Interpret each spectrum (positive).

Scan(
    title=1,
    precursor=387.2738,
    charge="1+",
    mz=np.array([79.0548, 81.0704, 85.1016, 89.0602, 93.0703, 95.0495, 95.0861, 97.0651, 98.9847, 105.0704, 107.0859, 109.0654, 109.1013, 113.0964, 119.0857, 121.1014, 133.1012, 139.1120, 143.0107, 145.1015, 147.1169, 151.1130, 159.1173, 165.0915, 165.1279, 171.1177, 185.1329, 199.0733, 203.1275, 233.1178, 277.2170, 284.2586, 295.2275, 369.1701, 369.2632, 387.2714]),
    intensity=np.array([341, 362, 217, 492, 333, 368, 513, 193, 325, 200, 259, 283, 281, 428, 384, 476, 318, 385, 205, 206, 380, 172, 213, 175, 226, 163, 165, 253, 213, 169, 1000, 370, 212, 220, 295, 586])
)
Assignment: Ion formula probably C21H39O6+. This scan alone may not settle the call. Retention 500 s.
Peak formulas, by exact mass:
79.0548 C6H7+
81.0704 C6H9+
85.1016 C6H13+
93.0703 C7H9+
95.0495 C6H7O+
95.0861 C7H11+
97.0651 C6H9O+
105.0704 C8H9+
107.0859 C8H11+
109.0654 C7H9O+
109.1013 C8H13+
113.0964 C7H13O+
119.0857 C9H11+
121.1014 C9H13+
133.1012 C10H13+
139.1120 C9H15O+
145.1015 C11H13+
147.1169 C11H15+
159.1173 C12H15+
165.0915 C10H13O2+
165.1279 C11H17O+
171.1177 C13H15+
185.1329 C14H17+
203.1275 C10H19O4+
277.2170 C18H29O2+
295.2275 C18H31O3+ (loss of C3H8O3)
369.2632 C21H37O5+ (loss of H2O)
387.2714 precursor

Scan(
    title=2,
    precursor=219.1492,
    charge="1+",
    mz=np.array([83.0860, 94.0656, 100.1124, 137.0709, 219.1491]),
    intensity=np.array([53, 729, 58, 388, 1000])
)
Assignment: Likely 1-cyclohexyl-3-phenylurea, O=C(Nc1ccccc1)NC1CCCCC1 (C13H18N2O, [M+H]+). Class: Benzene and substituted derivatives. Retention 501 s.
Peak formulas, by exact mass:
83.0860 C6H11+
94.0656 C6H8N+
100.1124 C6H14N+
137.0709 C7H9N2O+ (loss of C6H10)
219.1491 precursor
Chance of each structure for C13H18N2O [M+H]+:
1-cyclohexyl-3-phenylurea, O=C(Nc1ccccc1)NC1CCCCC1, p=76%
not listed, p=24%

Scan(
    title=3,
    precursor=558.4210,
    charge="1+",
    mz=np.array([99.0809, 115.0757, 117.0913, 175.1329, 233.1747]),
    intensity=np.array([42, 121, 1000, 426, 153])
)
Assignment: [M+NH4]+ of C27H56O10; best candidate, uncertain: PPG (9), CC(O)COC(C)COC(C)COC(C)COC(C)COC(C)COC(C)COC(C)COC(C)CO. Class: Organooxygen compounds. Retention 507 s.
Peak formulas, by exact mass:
99.0809 C6H11O+
115.0757 C6H11O2+
117.0913 C6H13O2+
175.1329 C9H19O3+
233.1747 C12H25O4+
Chance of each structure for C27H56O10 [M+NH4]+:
PPG (9), CC(O)COC(C)COC(C)COC(C)COC(C)COC(C)COC(C)COC(C)COC(C)CO, p=67%
not listed, p=33%

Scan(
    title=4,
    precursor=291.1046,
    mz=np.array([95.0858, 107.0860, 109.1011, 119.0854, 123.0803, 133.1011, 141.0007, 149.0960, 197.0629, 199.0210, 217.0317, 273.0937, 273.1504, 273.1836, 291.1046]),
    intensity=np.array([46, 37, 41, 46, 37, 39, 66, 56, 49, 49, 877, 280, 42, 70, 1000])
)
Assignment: Ion formula probably C16H19O3S+. Retention 512 s.
Peak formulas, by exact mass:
95.0858 C7H11+
107.0860 C8H11+
109.1011 C8H13+
119.0854 C9H11+
123.0803 C8H11O+
133.1011 C10H13+
141.0007 C6H5O2S+
149.0960 C10H13O+
197.0629 C10H13O2S+ (loss of C6H6O)
217.0317 C12H9O2S+ (loss of C4H10O)
291.1046 precursor

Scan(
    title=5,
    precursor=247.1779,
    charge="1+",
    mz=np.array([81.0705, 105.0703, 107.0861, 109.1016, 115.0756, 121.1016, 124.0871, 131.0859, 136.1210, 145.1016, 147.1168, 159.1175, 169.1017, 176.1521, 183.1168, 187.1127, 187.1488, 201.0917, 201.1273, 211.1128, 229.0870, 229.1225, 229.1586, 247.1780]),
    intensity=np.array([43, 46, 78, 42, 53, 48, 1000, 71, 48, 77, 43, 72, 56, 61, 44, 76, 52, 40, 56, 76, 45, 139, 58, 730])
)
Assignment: Low-mass fragments fit 107.0861 C8H11+. Retention 512 s.

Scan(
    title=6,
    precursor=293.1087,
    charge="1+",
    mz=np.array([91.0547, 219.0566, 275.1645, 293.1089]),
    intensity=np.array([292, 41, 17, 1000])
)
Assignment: Ion formula probably C19H18OP+. Retention 513 s.

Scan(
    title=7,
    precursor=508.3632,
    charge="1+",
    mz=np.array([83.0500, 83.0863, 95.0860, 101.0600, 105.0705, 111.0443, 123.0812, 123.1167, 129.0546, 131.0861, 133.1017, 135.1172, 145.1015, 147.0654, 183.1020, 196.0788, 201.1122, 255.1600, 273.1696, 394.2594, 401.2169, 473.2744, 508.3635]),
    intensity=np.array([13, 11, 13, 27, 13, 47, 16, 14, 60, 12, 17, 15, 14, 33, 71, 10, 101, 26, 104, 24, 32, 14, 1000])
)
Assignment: Ion formula probably C29H50NO6+. This scan alone may not settle the call. Retention 515 s.
Peak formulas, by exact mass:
83.0500 C5H7O+
83.0863 C6H11+
95.0860 C7H11+
101.0600 C5H9O2+
105.0705 C8H9+
111.0443 C6H7O2+
123.0812 C8H11O+
123.1167 C9H15+
129.0546 C6H9O3+
131.0861 C10H11+
133.1017 C10H13+
135.1172 C10H15+
145.1015 C11H13+
147.0654 C6H11O4+
183.1020 C10H15O3+
201.1122 C10H17O4+
255.1600 C14H23O4+
273.1696 C14H25O5+
394.2594 C22H36NO5+
508.3635 precursor

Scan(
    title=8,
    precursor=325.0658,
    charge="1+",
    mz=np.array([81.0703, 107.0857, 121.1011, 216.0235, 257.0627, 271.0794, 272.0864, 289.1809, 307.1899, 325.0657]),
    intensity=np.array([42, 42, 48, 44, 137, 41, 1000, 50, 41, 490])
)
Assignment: Ion formula probably C16H18ClO3S+. Retention 515 s.
Peak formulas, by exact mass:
81.0703 C6H9+
107.0857 C8H11+
121.1011 C9H13+
257.0627 C15H13O2S+ (loss of CH5ClO)
271.0794 C16H15O2S+ (loss of H3ClO)
272.0864 C16H16O2S+•
325.0657 precursor

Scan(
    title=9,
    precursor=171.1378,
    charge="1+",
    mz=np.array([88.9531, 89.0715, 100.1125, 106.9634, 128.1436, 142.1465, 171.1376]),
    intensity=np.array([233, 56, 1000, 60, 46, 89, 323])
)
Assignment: Likely formula C10H18O2 ([M+H]+, ion C10H19O2+). Much of the strong signal is not assigned to this ion. Retention 519 s.

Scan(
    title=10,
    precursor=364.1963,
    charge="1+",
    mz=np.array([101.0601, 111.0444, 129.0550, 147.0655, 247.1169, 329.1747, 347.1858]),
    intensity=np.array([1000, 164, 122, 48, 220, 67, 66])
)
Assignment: Likely formula C16H26O8 ([M+NH4]+, ion C16H30NO8+). Retention 527 s.
Peak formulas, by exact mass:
101.0601 C5H9O2+
111.0444 C6H7O2+
129.0550 C6H9O3+
147.0655 C6H11O4+
Chance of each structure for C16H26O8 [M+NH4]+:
6-[4-(5-carboxypentanoyloxy)butoxy]-6-oxohexanoic acid, O=C(O)CCCCC(=O)OCCCCOC(=O)CCCCC(=O)O, p=11%
O=C(O)CCCCOC(=O)CCCCC(=O)OCCCCC(=O)O (in silico), p=5%
not listed, p=84%

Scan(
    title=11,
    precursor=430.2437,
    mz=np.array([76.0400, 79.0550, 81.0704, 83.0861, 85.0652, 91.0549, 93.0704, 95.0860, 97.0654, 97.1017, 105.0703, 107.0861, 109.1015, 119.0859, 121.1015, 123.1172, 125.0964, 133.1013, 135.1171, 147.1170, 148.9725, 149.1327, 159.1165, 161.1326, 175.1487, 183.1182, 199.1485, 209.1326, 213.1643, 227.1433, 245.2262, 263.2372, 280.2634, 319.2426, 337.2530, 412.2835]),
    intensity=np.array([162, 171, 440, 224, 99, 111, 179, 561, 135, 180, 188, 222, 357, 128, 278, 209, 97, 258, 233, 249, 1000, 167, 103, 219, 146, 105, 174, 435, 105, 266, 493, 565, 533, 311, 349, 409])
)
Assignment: Ion formula probably C21H36NO8+. The call may need more than this one scan. Retention 528 s.
Peak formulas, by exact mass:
79.0550 C6H7+
81.0704 C6H9+
83.0861 C6H11+
85.0652 C5H9O+
91.0549 C7H7+
93.0704 C7H9+
95.0860 C7H11+
97.0654 C6H9O+
97.1017 C7H13+
105.0703 C8H9+
107.0861 C8H11+
109.1015 C8H13+
119.0859 C9H11+
121.1015 C9H13+
123.1172 C9H15+
125.0964 C8H13O+
133.1013 C10H13+
135.1171 C10H15+
147.1170 C11H15+
148.9725 C3HO7+
149.1327 C11H17+
159.1165 C12H15+
161.1326 C12H17+
175.1487 C13H19+
199.1485 C15H19+
209.1326 C16H17+
213.1643 C16H21+
227.1433 C16H19O+
245.2262 C18H29+
263.2372 C18H31O+
280.2634 C18H34NO+

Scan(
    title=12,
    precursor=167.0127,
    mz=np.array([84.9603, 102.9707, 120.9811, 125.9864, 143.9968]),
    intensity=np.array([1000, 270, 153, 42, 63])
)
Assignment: Likely inorganic or metal-containing ion. Retention 529 s.

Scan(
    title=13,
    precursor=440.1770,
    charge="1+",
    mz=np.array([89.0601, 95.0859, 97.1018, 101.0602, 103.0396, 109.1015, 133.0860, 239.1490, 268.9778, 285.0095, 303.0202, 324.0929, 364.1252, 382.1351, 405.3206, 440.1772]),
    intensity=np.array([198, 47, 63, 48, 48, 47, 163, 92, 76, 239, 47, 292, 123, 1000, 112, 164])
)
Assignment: Low-mass fragments fit 133.0860 C6H13O3+, 97.1018 C7H13+, 89.0601 C4H9O2+. Retention 532 s.

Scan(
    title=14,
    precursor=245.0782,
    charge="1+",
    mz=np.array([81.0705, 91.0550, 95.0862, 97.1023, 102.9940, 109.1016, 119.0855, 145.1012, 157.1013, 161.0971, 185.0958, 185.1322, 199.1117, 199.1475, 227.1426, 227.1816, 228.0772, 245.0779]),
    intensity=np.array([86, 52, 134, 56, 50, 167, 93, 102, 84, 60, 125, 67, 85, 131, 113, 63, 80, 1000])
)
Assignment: Likely formula C12H14O4 ([M+Na]+, ion C12H14NaO4+). Retention 535 s.
Peak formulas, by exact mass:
81.0705 C6H9+
91.0550 C7H7+
95.0862 C7H11+
109.1016 C8H13+
119.0855 C9H11+
161.0971 C11H13O+ (loss of CHNaO3)
245.0779 precursor
Chance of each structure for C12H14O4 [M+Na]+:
dimecrotic acid, COc1ccc(C(C)=CC(=O)O)c(OC)c1, p=32%
5-oxo-5-phenylmethoxypentanoic acid, O=C(O)CCCC(=O)OCc1ccccc1, p=5%
not listed, p=63%

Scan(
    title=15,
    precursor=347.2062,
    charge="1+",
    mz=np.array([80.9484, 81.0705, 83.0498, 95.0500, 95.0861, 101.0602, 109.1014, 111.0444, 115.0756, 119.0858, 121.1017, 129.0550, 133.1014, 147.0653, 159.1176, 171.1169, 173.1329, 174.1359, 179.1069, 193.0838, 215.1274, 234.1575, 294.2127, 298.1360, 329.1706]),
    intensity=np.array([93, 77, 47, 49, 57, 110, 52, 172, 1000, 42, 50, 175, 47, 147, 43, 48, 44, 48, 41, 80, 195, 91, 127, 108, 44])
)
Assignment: Likely formula C17H30O7 ([M+H]+, ion C17H31O7+). Retention 536 s.
Peak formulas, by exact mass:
81.0705 C6H9+
83.0498 C5H7O+
95.0500 C6H7O+
95.0861 C7H11+
101.0602 C5H9O2+
109.1014 C8H13+
111.0444 C6H7O2+
115.0756 C6H11O2+
119.0858 C9H11+
121.1017 C9H13+
129.0550 C6H9O3+
133.1014 C10H13+
147.0653 C6H11O4+
159.1176 C12H15+
171.1169 C13H15+
173.1329 C13H17+
179.1069 C11H15O2+
215.1274 C11H19O4+

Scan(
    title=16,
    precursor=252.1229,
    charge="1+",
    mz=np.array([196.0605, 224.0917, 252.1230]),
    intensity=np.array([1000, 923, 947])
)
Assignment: Likely CCOC(=O)c1cc(C(=O)OCC)c(C)nc1C (C13H17NO4, [M+H]+). Class: Pyridines and derivatives. Retention 538 s.
Peak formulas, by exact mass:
196.0605 C9H10NO4+ (loss of C4H8)
224.0917 C11H14NO4+ (loss of C2H4)
252.1230 precursor
Chance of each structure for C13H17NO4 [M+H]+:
CCOC(=O)c1cc(C(=O)OCC)c(C)nc1C, p=73%
diethyl 2-ethylpyridine-3,5-dicarboxylate, CCOC(=O)c1cnc(CC)c(C(=O)OCC)c1, p=8%
not listed, p=19%

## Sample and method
Source given for the study: environmental samples
Acquired on: Q Exactive
Study design: Dissolved organic matter was collected from seawater at reef and nearshore sites around Aruba to profile its chemistry by untargeted mass spectrometry. Reef and nearshore site types are compared, with extraction and analysis blanks included.
Extract: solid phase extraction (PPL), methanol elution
Depth (m): 10
Material: seawater dissolved organic matter
Setting: reef
Method: C18 reverse phase, Q Exactive
Study: DOM samples from Aruba 2019
